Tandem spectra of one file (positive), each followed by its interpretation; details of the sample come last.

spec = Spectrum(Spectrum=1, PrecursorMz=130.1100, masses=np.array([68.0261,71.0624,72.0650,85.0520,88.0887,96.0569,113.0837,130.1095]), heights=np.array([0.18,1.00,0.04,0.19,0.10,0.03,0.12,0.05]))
Losses from the precursor: NH3 to 113.0837, C2H7N to 85.0520. No formula scored well. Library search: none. RT = 0.2 min

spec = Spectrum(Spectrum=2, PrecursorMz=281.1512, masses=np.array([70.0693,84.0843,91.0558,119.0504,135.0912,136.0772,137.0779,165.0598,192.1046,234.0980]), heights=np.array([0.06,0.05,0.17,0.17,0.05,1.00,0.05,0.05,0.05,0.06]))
[M+H]+ of C14H20N2O4; probably Tyrosyl-Valine, CC(C)C(NC(=O)C(N)Cc1ccc(O)cc1)C(=O)O or a near isomer. A better scan would help confirm this. Confidence 0.71. RT = 0.6 min.
Ranked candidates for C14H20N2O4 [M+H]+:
- Tyrosyl-Valine, CC(C)C(NC(=O)C(N)Cc1ccc(O)cc1)C(=O)O 39%
- Val-Tyr, CC(C)C(N)C(=O)NC(Cc1ccc(O)cc1)C(=O)O 3%
- none of these 58%

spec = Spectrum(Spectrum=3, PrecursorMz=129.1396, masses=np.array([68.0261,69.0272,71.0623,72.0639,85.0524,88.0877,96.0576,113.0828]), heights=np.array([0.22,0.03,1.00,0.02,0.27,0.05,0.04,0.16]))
No formula scored well. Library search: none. RT = 0.2 min

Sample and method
Source: Homo sapiens
MS platform: maXis
Preparation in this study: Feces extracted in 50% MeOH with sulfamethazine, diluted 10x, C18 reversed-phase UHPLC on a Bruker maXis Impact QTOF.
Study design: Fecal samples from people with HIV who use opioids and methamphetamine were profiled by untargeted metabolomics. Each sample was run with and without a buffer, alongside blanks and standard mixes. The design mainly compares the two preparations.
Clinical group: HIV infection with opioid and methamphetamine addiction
Treatment: with buffer
Extract: 50% methanol
Method: C18 RP-UHPLC, Bruker maXis Impact
Material: feces
Data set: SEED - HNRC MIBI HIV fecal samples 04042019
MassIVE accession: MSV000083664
